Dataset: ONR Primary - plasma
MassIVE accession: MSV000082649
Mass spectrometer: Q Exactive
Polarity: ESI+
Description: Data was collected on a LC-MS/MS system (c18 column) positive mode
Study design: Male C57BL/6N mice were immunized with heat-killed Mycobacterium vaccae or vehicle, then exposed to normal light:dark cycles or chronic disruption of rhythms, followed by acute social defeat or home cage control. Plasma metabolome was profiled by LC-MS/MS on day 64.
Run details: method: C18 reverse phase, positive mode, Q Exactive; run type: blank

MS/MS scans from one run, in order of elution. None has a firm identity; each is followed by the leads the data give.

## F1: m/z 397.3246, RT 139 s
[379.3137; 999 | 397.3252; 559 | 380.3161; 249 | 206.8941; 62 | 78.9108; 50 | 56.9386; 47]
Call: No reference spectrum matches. Candidate ion formulas, none certain: C23H45N2OS+, score 0.12. Precursor loses H2O to 379.3137.

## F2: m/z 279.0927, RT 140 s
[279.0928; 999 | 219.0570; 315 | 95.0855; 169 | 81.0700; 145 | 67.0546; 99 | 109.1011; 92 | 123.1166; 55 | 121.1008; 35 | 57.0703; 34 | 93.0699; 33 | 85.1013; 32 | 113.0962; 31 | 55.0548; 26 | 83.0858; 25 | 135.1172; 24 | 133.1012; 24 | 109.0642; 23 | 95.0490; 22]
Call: The ion is C18H16OP+.

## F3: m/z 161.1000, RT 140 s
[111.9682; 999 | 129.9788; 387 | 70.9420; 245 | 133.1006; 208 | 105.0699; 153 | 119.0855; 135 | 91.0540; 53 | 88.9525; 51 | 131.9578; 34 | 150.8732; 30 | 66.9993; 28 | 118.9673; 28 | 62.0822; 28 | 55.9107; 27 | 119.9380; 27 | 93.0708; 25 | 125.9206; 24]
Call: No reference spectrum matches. No formula scored well.

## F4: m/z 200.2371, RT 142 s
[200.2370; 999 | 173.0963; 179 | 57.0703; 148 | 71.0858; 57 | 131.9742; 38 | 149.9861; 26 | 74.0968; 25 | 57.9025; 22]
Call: The ion is C13H30N+.

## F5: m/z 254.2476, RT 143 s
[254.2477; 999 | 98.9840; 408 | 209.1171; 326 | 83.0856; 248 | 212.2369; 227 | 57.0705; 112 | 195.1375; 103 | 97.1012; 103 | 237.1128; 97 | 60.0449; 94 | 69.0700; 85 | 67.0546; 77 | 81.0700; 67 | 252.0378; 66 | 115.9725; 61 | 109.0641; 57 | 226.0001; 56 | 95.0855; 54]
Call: Ion formula probably C16H32NO+.

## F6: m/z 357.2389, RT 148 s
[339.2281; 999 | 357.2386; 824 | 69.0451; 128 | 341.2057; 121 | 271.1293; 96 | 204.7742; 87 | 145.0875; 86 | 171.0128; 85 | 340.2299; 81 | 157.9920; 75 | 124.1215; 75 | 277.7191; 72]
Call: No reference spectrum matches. Candidate ion formulas, none certain: C18H33N2O5+, score 0.67. The first would be C18H32N2O5 as [M+H]+. If C18H33N2O5+: main product ions: 341.2057 C17H29N2O5+, 339.2281 C18H31N2O4+, 271.1293 C12H19N2O5+, 69.0451 C3H5N2+. Precursor loses H2O to 339.2281.

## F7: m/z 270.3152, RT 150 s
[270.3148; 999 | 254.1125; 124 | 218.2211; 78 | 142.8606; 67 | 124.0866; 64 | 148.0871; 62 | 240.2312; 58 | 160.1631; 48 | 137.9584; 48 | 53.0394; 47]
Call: Ion formula probably C18H40N+.

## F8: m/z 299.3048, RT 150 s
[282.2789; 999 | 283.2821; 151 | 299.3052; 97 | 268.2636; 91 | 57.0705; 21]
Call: [M+H]+ of C18H38N2O; a weak lead is N-(2-aminoethyl)hexadecanamide, CCCCCCCCCCCCCCCC(=O)NCCN or something close to it. (p = 0.59).
Fragment ions: 268.2636 C17H34NO+ (loss of CH5N); 282.2789 C18H36NO+ (loss of NH3); 299.3052 precursor
Structure candidates for C18H38N2O [M+H]+, most likely first: N-(2-aminoethyl)hexadecanamide, CCCCCCCCCCCCCCCC(=O)NCCN 0.59; not listed 0.41

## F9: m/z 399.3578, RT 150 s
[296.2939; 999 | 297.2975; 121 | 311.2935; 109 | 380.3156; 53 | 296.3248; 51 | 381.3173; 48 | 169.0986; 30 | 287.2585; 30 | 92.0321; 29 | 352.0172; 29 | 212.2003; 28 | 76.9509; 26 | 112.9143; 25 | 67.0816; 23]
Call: Ion C23H47N2O3+, likely [M+H]+ of C23H46N2O3; structure open. Likely class: Carboxylic acids and derivatives. (p = 0.90).
Fragment ions: 296.2939 C19H38NO+ (loss of C4H9NO2); 311.2935 C20H39O2+ (loss of C3H8N2O)
Structure candidates for C23H46N2O3 [M+H]+, most likely first: pendecamaine, CCCCCCCCCCCCCCCC(=O)NCCC[N+](C)(C)CC(=O)[O-] 0.41; not listed 0.59

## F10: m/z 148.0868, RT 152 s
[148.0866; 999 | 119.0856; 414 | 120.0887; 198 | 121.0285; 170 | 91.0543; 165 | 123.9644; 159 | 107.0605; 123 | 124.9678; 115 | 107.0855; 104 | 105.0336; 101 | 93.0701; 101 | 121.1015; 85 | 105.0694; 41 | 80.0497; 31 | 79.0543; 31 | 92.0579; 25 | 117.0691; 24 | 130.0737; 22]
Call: Ion formula probably C8H10N3+. This ion alone may not settle the call.

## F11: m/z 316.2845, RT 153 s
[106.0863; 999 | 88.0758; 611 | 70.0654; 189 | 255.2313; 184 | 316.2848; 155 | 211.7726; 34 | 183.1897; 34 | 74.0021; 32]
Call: Likely N,N-bis(2-hydroxyethyl)tetradecanamide, CCCCCCCCCCCCCC(=O)N(CCO)CCO or a close isomer (C18H37NO3, [M+H]+). Likely class: Fatty Acyls. (p = 0.73).
Fragment ions: 70.0654 C4H8N+; 88.0758 C4H10NO+; 106.0863 C4H12NO2+; 255.2313 C16H31O2+ (loss of C2H7NO); 316.2848 precursor
Structure candidates for C18H37NO3 [M+H]+, most likely first: N,N-bis(2-hydroxyethyl)tetradecanamide, CCCCCCCCCCCCCC(=O)N(CCO)CCO 0.73; not listed 0.27

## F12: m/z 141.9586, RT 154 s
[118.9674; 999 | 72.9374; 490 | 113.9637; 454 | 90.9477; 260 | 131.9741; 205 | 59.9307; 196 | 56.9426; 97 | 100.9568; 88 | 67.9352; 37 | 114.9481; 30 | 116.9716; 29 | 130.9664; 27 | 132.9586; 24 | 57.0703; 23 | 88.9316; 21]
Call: Reads as inorganic or metal-containing ion. (p = 0.80)

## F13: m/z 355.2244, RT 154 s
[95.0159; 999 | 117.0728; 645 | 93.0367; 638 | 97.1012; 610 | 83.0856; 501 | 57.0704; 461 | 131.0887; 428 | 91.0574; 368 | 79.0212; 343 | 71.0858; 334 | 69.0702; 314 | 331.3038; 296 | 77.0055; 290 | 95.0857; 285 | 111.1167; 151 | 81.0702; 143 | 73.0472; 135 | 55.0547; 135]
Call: Ion formula probably C16H36O6P+. The call may need more than this one scan. Much of the strong signal is not assigned to this ion.

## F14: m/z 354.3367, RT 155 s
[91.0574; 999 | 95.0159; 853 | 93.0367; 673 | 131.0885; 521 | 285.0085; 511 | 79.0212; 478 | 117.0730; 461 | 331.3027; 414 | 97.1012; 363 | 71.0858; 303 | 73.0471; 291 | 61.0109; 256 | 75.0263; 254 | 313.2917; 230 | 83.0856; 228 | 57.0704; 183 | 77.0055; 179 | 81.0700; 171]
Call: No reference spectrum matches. No formula scored well.

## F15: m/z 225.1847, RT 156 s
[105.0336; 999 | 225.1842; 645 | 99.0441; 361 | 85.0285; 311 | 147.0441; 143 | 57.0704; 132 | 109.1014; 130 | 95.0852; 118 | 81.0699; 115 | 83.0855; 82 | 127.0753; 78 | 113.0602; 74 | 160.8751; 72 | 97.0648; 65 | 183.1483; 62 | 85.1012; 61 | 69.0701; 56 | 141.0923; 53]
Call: The ion is C14H25O2+. (p = 0.95).
Fragment ions: 57.0704 C4H9+ (loss of C10H16O2); 69.0701 C5H9+ (loss of C9H16O2); 81.0699 C6H9+ (loss of C8H16O2); 83.0855 C6H11+ (loss of C8H14O2); 85.0285 C4H5O2+ (loss of C10H20); 85.1012 C6H13+ (loss of C8H12O2); 95.0852 C7H11+ (loss of C7H14O2); 97.0648 C6H9O+ (loss of C8H16O); 99.0441 C5H7O2+ (loss of C9H18); 109.1014 C8H13+ (loss of C6H12O2); 113.0602 C6H9O2+ (loss of C8H16); 127.0753 C7H11O2+ (loss of C7H14); 225.1842 precursor

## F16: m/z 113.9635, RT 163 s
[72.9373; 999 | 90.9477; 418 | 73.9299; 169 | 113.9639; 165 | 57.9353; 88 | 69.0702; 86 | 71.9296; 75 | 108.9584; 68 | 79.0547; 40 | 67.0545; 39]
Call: Probably not a sample metabolite as such: iron adduct ion, FeC2H4NO+. (p = 0.97)

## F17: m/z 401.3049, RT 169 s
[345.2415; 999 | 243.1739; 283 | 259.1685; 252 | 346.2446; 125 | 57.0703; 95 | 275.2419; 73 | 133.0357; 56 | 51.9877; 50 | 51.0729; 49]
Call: Ion C26H41O3+, likely [M+H]+ of C26H40O3; structure open. (p = 0.85).
Fragment ions: 57.0703 C4H9+; 243.1739 C17H23O+ (loss of C9H18O2); 259.1685 C17H23O2+ (loss of C9H18O); 345.2415 C22H33O3+ (loss of C4H8)

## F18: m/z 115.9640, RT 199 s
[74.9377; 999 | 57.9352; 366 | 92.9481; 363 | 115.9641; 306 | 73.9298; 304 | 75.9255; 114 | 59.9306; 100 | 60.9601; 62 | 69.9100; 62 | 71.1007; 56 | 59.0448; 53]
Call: Reads as inorganic or metal-containing ion. (p = 0.80)

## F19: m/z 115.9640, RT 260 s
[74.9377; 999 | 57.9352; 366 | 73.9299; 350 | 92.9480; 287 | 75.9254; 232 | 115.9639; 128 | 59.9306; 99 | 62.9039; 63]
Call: Reads as inorganic or metal-containing ion. (p = 0.80)

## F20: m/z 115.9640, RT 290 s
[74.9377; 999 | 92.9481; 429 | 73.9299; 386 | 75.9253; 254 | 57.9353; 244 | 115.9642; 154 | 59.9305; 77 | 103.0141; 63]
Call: Reads as inorganic or metal-containing ion. (p = 0.80)

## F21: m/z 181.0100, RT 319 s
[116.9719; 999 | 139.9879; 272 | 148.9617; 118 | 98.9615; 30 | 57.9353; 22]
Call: Reads as inorganic or metal-containing ion. (p = 0.80)

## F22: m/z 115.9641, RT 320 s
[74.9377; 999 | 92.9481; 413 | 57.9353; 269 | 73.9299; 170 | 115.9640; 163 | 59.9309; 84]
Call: Reads as inorganic or metal-containing ion. (p = 0.80)

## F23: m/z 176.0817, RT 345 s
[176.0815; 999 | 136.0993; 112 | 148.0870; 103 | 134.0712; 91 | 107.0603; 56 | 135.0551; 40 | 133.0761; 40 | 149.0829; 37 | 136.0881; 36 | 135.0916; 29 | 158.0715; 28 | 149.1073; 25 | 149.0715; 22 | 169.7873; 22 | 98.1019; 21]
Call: The ion is C9H10N3O+. (p = 0.91).
Fragment ions: 107.0603 C6H7N2+ (loss of C3H3NO); 133.0761 C8H9N2+ (loss of HNCO); 134.0712 C7H8N3+ (loss of C2H2O); 135.0551 C7H7N2O+ (loss of C2H3N); 148.0870 C8H10N3+ (loss of CO); 149.0715 C8H9N2O+ (loss of HCN); 158.0715 C9H8N3+ (loss of H2O); 176.0815 precursor

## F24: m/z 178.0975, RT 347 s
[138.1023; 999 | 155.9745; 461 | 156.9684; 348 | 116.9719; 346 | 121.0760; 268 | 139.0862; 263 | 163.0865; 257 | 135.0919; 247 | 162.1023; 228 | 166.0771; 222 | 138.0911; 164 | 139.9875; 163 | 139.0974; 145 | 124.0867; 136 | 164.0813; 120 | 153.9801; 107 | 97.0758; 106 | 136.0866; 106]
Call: Ion C9H12N3O+, likely [M+H]+ of C9H11N3O; structure open. (p = 0.80).
Fragment ions: 97.0758 C5H9N2+ (loss of C4H3NO); 121.0760 C7H9N2+ (loss of C2H3NO); 124.0867 C6H10N3+ (loss of C3H2O); 135.0919 C8H11N2+ (loss of HNCO); 136.0866 C7H10N3+ (loss of C2H2O); 138.0911 C8H12NO+ (loss of CN2); 139.0862 C7H11N2O+ (loss of C2HN); 164.0813 C8H10N3O+ (loss of CH2)

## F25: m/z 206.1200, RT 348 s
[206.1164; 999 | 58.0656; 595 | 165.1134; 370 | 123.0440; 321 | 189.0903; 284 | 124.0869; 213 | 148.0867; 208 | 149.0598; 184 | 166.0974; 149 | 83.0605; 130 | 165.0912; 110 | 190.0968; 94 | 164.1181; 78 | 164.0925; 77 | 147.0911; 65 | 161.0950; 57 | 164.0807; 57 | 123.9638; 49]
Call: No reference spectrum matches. No formula scored well.
